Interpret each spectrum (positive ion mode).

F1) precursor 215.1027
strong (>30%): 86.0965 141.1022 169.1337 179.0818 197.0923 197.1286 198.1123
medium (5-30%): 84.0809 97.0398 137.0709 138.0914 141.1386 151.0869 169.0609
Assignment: Ion C9H15N2O4+, likely [M+H]+ of C9H14N2O4; structure open. tR 0.6 min.
Possible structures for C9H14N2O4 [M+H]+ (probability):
  O=C(O)CCCC1OCC2NC(=O)NC21 (in silico) (9%)
  O=C1NC(O)C=CN1C1CCC(CO)O1 (4%)
  O=C(O)CCC1(C2CC2)NC(O)NC1=O (3%)
  other (84%)
Annotated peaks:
  197.0923 C9H13N2O3+ loss of H2O
  179.0818 C9H11N2O2+ loss of 2 H2O
  169.0609 C7H9N2O3+ loss of C2H6O
  151.0869 C8H11N2O+ loss of CH2O2 + H2O
  141.1022 C7H13N2O+ loss of C2H2O3
  138.0914 C8H12NO+ loss of CH3NO3
  137.0709 C7H9N2O+ loss of C2H6O3
  97.0398 C4H5N2O+
  86.0965 C5H12N+
  84.0809 C5H10N+

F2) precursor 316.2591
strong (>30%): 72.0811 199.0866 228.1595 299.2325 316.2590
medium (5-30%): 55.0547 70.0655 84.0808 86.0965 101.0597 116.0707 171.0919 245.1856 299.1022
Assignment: Ion C16H34N3O3+, likely [M+H]+ of C16H33N3O3; structure open. tR 1.0 min.
Possible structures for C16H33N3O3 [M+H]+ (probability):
  NCCCCNCCCNC(=O)CCCCCCCC(=O)O (in silico) (14%)
  NCCCNCCCCNC(=O)CCCCCCCC(=O)O (in silico) (6%)
  other (80%)
Annotated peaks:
  316.2590 C16H34N3O3+ (precursor)
  299.2325 C16H31N2O3+ loss of NH3
  245.1856 C12H25N2O3+ loss of C4H9N
  228.1595 C12H22NO3+ loss of C4H12N2
  116.0707 C5H10NO2+
  101.0597 C5H9O2+
  86.0965 C5H12N+
  84.0808 C5H10N+
  72.0811 C4H10N+
  70.0655 C4H8N+
  55.0547 C4H7+

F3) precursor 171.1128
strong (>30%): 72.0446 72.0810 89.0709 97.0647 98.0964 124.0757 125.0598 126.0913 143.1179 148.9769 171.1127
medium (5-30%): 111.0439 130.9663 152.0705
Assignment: Ion C8H15N2O2+, likely [M+H]+ of C8H14N2O2; structure open. tR 0.8 min.
Possible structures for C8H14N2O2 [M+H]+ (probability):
  2-methyl-5-propan-2-yl-2,5-dihydropyrazine-3,6-diol, CC1N=C(O)C(C(C)C)N=C1O (48%)
  other (52%)
Annotated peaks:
  171.1127 C8H15N2O2+ (precursor)
  143.1179 C7H15N2O+ loss of CO
  126.0913 C7H12NO+ loss of CH3NO
  125.0598 C7H9O2+ loss of CH6N2
  124.0757 C7H10NO+ loss of CH5NO
  111.0439 C6H7O2+ loss of C2H8N2
  98.0964 C6H12N+ loss of C2H3NO2
  97.0647 C6H9O+ loss of C2H6N2O
  89.0709 C3H9N2O+ loss of C5H6O
  72.0810 C4H10N+ loss of C4H5NO2
  72.0446 C3H6NO+ loss of C5H9NO

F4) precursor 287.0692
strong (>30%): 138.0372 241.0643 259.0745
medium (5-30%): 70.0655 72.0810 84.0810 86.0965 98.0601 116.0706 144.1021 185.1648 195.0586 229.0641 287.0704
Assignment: Ion C11H15N2O5S+, likely [M+H]+ of C11H14N2O5S; structure open. tR 0.6 min.
Annotated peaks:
  287.0704 C11H15N2O5S+ (precursor)
  259.0745 C10H15N2O4S+ loss of CO
  241.0643 C10H13N2O3S+ loss of CH2O2
  229.0641 C9H13N2O3S+ loss of C2H2O2
  195.0586 C9H11N2OS+ loss of C2H4O4
  138.0372 C7H8NS+
  116.0706 C5H10NO2+
  98.0601 C5H8NO+
  86.0965 C5H12N+
  84.0810 C5H10N+
  72.0810 C4H10N+
  70.0655 C4H8N+

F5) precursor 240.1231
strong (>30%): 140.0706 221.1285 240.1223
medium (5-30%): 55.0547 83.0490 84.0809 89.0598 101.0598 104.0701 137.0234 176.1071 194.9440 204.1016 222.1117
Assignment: Ion C12H18NO4+, likely [M+H]+ of C12H17NO4; structure open. tR 1.0 min.
Annotated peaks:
  240.1223 C12H18NO4+ (precursor)
  222.1117 C12H16NO3+ loss of H2O
  204.1016 C12H14NO2+ loss of 2 H2O
  176.1071 C11H14NO+ loss of CH2O2 + H2O
  140.0706 C7H10NO2+
  137.0234 C7H5O3+
  104.0701 C4H10NO2+
  101.0598 C5H9O2+
  89.0598 C4H9O2+
  84.0809 C5H10N+
  83.0490 C5H7O+
  55.0547 C4H7+

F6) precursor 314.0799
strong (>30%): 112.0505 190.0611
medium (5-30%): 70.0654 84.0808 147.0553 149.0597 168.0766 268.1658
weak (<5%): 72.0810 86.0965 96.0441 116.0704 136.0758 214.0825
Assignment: Ion C12H16N3O5S+, likely [M+H]+ of C12H15N3O5S; structure open. tR 0.8 min.
Possible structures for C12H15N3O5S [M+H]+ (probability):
  CC(=O)Nc1ccn(C2CSC(COC(C)=O)O2)c(=O)n1 (20%)
  other (80%)
Annotated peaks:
  214.0825 C8H12N3O4+ loss of C4H4OS
  190.0611 C9H8N3O2+
  168.0766 C7H10N3O2+
  149.0597 C9H9O2+
  147.0553 C8H7N2O+
  136.0758 C8H10NO+
  116.0704 C5H10NO2+
  112.0505 C4H6N3O+
  96.0441 C5H6NO+
  86.0965 C5H12N+
  84.0808 C5H10N+
  72.0810 C4H10N+
  70.0654 C4H8N+

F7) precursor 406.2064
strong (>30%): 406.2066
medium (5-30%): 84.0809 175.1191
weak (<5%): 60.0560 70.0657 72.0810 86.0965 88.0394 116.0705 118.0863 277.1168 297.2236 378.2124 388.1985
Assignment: Neutral losses: CO to 378.2124. Low-mass fragments fit 118.0863 C5H12NO2+, 116.0705 C5H10NO2+, 88.0394 C3H6NO2+, 86.0965 C5H12N+, 84.0809 C5H10N+, 72.0810 C4H10N+, 70.0657 C4H8N+. No confident formula. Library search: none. tR 0.8 min.

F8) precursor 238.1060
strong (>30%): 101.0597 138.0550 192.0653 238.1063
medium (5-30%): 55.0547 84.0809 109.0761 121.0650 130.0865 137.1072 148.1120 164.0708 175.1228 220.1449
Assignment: Ion C12H16NO4+, likely [M+H]+ of C12H15NO4; structure open. This scan alone may not settle the call. tR 0.7 min.
Annotated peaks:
  238.1063 C12H16NO4+ (precursor)
  192.0653 C10H10NO3+ loss of C2H6O
  164.0708 C9H10NO2+ loss of C3H6O2
  148.1120 C10H14N+ loss of C2H2O4
  138.0550 C7H8NO2+
  130.0865 C6H12NO2+
  121.0650 C8H9O+
  101.0597 C5H9O2+
  84.0809 C5H10N+
  55.0547 C4H7+

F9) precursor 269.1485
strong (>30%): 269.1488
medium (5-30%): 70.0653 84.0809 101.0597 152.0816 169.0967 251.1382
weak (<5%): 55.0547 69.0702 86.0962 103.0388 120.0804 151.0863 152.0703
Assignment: Neutral losses: H2O to 251.1382. Formula candidates: C13H21N2O4+ (91% of fragment height). If right, neutral C13H20N2O4, [M+H]+. If C13H21N2O4+: fragment formulas: 251.1382 C13H19N2O3+, 169.0967 C8H13N2O2+, 152.0703 C8H10NO2+, 151.0863 C8H11N2O+, 120.0804 C8H10N+, 103.0388 C4H7O3+, 101.0597 C5H9O2+, 86.0962 C5H12N+, 84.0809 C5H10N+, 70.0653 C4H8N+, 69.0702 C5H9+, 55.0547 C4H7+. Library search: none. tR 0.9 min.

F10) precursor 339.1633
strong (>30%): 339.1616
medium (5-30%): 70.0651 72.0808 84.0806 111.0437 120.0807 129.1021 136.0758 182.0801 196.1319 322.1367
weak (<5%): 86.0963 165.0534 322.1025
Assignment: Neutral losses: NH3 to 322.1367. Low-mass fragments fit 136.0758 C8H10NO+, 120.0807 C8H10N+, 86.0963 C5H12N+, 84.0806 C5H10N+, 72.0808 C4H10N+, 70.0651 C4H8N+. No confident formula. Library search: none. tR 0.9 min.

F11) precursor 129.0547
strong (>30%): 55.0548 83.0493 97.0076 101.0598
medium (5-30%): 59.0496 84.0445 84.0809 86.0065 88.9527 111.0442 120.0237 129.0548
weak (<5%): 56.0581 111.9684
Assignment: Neutral losses: H2O to 111.0442, CO to 101.0598, CH2O2 to 83.0493, C2H2O3 to 55.0548. Low-mass fragments fit 111.0442 C6H7O2+, 101.0598 C5H9O2+, 84.0445 C4H6NO+, 83.0493 C5H7O+, 59.0496 C3H7O+, 55.0548 C4H7+. No confident formula. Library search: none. tR 0.7 min.

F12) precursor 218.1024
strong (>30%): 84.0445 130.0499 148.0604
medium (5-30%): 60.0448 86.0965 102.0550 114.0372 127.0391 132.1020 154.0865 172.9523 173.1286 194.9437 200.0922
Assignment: [M+H]+ of C9H15NO5; best candidate, uncertain: 2-(butanoylamino)pentanedioic acid, CCCC(=O)NC(CCC(=O)O)C(=O)O. tR 0.6 min.
Possible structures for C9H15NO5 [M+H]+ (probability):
  2-(butanoylamino)pentanedioic acid, CCCC(=O)NC(CCC(=O)O)C(=O)O (64%)
  other (36%)
Annotated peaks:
  200.0922 C9H14NO4+ loss of H2O
  154.0865 C8H12NO2+ loss of CH2O2 + H2O
  148.0604 C5H10NO4+ loss of C4H6O
  132.1020 C6H14NO2+ loss of C3H2O3
  130.0499 C5H8NO3+ loss of C4H8O2
  127.0391 C6H7O3+ loss of C3H9NO2
  102.0550 C4H8NO2+
  86.0965 C5H12N+
  84.0445 C4H6NO+
  60.0448 C2H6NO+

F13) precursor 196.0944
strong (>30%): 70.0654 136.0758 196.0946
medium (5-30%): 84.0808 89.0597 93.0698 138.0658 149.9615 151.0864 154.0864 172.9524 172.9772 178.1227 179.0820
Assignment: Ion formula probably C8H15NNaO3+. The call may need more than this one scan. tR 0.9 min.
Possible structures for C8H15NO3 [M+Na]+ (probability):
  N-acetyl-l-leucine, CC(=O)NC(CC(C)C)C(=O)O (22%)
  N-Acetyl-allo-isoleucine, CCC(C)C(NC(C)=O)C(=O)O (10%)
  other (68%)
Annotated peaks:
  196.0946 C8H15NNaO3+ (precursor)
  154.0864 C8H12NO2+ loss of H3NaO
  136.0758 C8H10NO+ loss of H5NaO2
  93.0698 C7H9+
  89.0597 C4H9O2+
  84.0808 C5H10N+
  70.0654 C4H8N+

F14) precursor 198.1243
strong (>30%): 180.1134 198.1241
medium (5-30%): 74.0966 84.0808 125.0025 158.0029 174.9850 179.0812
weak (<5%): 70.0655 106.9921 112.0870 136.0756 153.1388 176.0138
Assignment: Ion formula probably C9H16N3O2+. The call may need more than this one scan. tR 1.0 min.
Annotated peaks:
  198.1241 C9H16N3O2+ (precursor)
  180.1134 C9H14N3O+ loss of H2O
  136.0756 C8H10NO+ loss of CH6N2O
  112.0870 C5H10N3+ loss of C4H6O2
  84.0808 C5H10N+
  74.0966 C4H12N+
  70.0655 C4H8N+

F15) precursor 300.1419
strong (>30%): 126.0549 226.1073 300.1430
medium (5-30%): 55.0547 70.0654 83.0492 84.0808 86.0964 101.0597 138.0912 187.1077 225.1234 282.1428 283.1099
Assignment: Low-mass fragments fit 101.0597 C5H9O2+, 86.0964 C5H12N+, 84.0808 C5H10N+, 83.0492 C5H7O+, 70.0654 C4H8N+, 55.0547 C4H7+. No confident formula. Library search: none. tR 0.6 min.

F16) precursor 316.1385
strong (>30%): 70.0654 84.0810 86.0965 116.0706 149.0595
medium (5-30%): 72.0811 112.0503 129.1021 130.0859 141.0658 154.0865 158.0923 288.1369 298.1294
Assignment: Neutral losses: H2O to 298.1294, C6H10O5 to 154.0865. Low-mass fragments fit 158.0923 C6H12N3O2+, 154.0865 C8H12NO2+, 141.0658 C6H9N2O2+, 116.0706 C5H10NO2+, 112.0503 C4H6N3O+, 86.0965 C5H12N+, 84.0810 C5H10N+, 72.0811 C4H10N+, 70.0654 C4H8N+. Formula candidates: C15H18N5O3+ (92% of fragment height). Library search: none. tR 0.7 min.

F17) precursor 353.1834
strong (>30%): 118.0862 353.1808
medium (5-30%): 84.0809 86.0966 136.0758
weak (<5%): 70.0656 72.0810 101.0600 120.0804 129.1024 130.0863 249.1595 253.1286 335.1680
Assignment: Low-mass fragments fit 136.0758 C8H10NO+, 130.0863 C6H12NO2+, 120.0804 C8H10N+, 118.0862 C5H12NO2+, 101.0600 C5H9O2+, 86.0966 C5H12N+, 84.0809 C5H10N+, 72.0810 C4H10N+, 70.0656 C4H8N+. No confident formula. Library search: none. tR 1.0 min.

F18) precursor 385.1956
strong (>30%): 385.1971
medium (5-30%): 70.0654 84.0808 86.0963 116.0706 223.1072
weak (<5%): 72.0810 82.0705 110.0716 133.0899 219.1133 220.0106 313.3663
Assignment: Low-mass fragments fit 116.0706 C5H10NO2+, 86.0963 C5H12N+, 84.0808 C5H10N+, 72.0810 C4H10N+, 70.0654 C4H8N+. Formula candidates: C18H29N2O7+ (71% of fragment height). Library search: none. tR 0.9 min.

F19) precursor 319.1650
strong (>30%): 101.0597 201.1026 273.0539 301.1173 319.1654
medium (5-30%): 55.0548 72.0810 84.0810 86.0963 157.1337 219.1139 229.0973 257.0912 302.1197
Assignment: Low-mass fragments fit 157.1337 C8H17N2O+, 101.0597 C5H9O2+, 86.0963 C5H12N+, 84.0810 C5H10N+, 72.0810 C4H10N+, 55.0548 C4H7+. No confident formula. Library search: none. tR 1.0 min.

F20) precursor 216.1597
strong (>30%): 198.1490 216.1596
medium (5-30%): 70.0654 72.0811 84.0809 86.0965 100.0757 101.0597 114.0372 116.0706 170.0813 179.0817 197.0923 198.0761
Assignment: Ion C11H22NO3+, likely [M+H]+ of C11H21NO3; structure open. tR 0.6 min.
Annotated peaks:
  216.1596 C11H22NO3+ (precursor)
  198.1490 C11H20NO2+ loss of H2O
  116.0706 C5H10NO2+
  101.0597 C5H9O2+
  100.0757 C5H10NO+
  86.0965 C5H12N+
  84.0809 C5H10N+
  72.0811 C4H10N+
  70.0654 C4H8N+

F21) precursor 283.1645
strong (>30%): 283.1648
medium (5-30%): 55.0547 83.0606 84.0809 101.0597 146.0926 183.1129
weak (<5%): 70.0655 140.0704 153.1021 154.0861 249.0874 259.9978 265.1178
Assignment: Ion formula probably C14H23N2O4+. tR 0.7 min.
Annotated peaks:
  283.1648 C14H23N2O4+ (precursor)
  183.1129 C9H15N2O2+
  154.0861 C8H12NO2+
  153.1021 C8H13N2O+
  140.0704 C7H10NO2+
  101.0597 C5H9O2+
  84.0809 C5H10N+
  83.0606 C4H7N2+
  70.0655 C4H8N+
  55.0547 C4H7+

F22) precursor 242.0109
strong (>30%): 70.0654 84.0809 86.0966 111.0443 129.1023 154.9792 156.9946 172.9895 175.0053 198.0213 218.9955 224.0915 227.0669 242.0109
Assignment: Likely iron adduct ion: FeC8H12NO4+. tR 0.7 min.

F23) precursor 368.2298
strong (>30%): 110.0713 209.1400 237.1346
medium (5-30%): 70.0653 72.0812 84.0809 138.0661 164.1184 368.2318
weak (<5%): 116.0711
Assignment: Ion C17H30N5O4+, likely [M+H]+ of C17H29N5O4; structure open. tR 0.8 min.
Possible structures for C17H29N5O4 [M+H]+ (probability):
  CCC(C)C(NC(=O)C(NC(=O)C(N)Cc1cnc[nH]1)C(C)C)C(=O)O (17%)
  CC(C)CC(NC(=O)C(NC(=O)C(N)Cc1cnc[nH]1)C(C)C)C(=O)O (6%)
  other (77%)
Annotated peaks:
  368.2318 C17H30N5O4+ (precursor)
  237.1346 C11H17N4O2+
  209.1400 C10H17N4O+
  164.1184 C9H14N3+
  138.0661 C6H8N3O+
  116.0711 C5H10NO2+
  110.0713 C5H8N3+
  84.0809 C5H10N+
  72.0812 C4H10N+
  70.0653 C4H8N+

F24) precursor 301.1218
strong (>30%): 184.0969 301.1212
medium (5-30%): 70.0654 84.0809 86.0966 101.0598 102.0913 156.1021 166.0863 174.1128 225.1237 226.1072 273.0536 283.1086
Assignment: Low-mass fragments fit 174.1128 C8H16NO3+, 156.1021 C8H14NO2+, 102.0913 C5H12NO+, 101.0598 C5H9O2+, 86.0966 C5H12N+, 84.0809 C5H10N+, 70.0654 C4H8N+. No confident formula. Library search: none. tR 0.6 min.

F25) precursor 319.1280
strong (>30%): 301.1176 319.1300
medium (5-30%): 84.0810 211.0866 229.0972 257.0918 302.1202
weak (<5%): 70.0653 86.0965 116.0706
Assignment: Ion formula probably C16H19N2O5+. The call may need more than this one scan. tR 0.7 min.
Annotated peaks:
  319.1300 C16H19N2O5+ (precursor)
  301.1176 C16H17N2O4+ loss of H2O
  257.0918 C14H13N2O3+ loss of C2H6O2
  229.0972 C13H13N2O2+ loss of C3H6O3
  211.0866 C13H11N2O+
  116.0706 C5H10NO2+
  86.0965 C5H12N+
  84.0810 C5H10N+
  70.0653 C4H8N+

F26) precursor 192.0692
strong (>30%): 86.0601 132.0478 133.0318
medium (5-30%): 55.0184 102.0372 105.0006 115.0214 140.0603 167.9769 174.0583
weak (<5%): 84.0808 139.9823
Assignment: Likely 3-(2-acetamidoethylsulfanyl)propanoic acid, CC(=O)NCCSCCC(=O)O (C7H13NO3S, [M+H]+). tR 0.7 min.
Possible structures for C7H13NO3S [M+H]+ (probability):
  3-(2-acetamidoethylsulfanyl)propanoic acid, CC(=O)NCCSCCC(=O)O (72%)
  other (28%)
Annotated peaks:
  174.0583 C7H12NO2S+ loss of H2O
  133.0318 C5H9O2S+ (piece *CCSCCC(=O)O)
  132.0478 C5H10NOS+ (piece *CSCCNC(C)=O)
  115.0214 C5H7OS+ loss of C2H7NO2
  105.0006 C3H5O2S+ loss of C4H9NO
  102.0372 C4H8NS+ loss of C3H6O3
  86.0601 C4H8NO+ (piece *CCNC(C)=O)
  84.0808 C5H10N+
  55.0184 C3H3O+

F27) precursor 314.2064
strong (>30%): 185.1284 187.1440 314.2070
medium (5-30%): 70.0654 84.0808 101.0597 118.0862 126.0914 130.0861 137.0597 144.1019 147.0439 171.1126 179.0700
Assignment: Ion formula probably C15H28N3O4+. Another ion of the same compound would help confirm this. tR 0.6 min.
Annotated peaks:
  314.2070 C15H28N3O4+ (precursor)
  187.1440 C9H19N2O2+
  185.1284 C9H17N2O2+
  171.1126 C8H15N2O2+
  147.0439 C9H7O2+
  144.1019 C7H14NO2+
  137.0597 C8H9O2+
  130.0861 C6H12NO2+
  126.0914 C7H12NO+
  118.0862 C5H12NO2+
  101.0597 C5H9O2+
  84.0808 C5H10N+
  70.0654 C4H8N+

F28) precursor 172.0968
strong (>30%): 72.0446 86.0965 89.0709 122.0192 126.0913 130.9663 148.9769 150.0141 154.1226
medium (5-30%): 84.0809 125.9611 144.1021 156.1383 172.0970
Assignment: Ion C8H14NO3+, likely [M+H]+ of C8H13NO3; structure open. Much of the strong signal is not assigned to this ion. tR 0.6 min.

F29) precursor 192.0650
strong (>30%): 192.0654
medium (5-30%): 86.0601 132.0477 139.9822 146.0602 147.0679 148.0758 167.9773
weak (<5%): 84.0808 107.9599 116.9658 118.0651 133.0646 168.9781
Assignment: Ion C10H10NO3+, likely [M+H]+ of C10H9NO3; structure open. tR 0.8 min.
Annotated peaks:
  192.0654 C10H10NO3+ (precursor)
  148.0758 C9H10NO+ loss of CO2
  147.0679 C9H9NO+•
  146.0602 C9H8NO+ loss of CH2O2
  133.0646 C9H9O+ loss of CHNO2
  118.0651 C8H8N+ loss of C2H2O3

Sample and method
Organism: Homo sapiens
Acquired on: Q Exactive
Method: C18 RP UHPLC positive, Q Exactive
Material: stool
Treatment: stored dry (no buffer)
Project: Neurogerm Core buffer-stored samples.
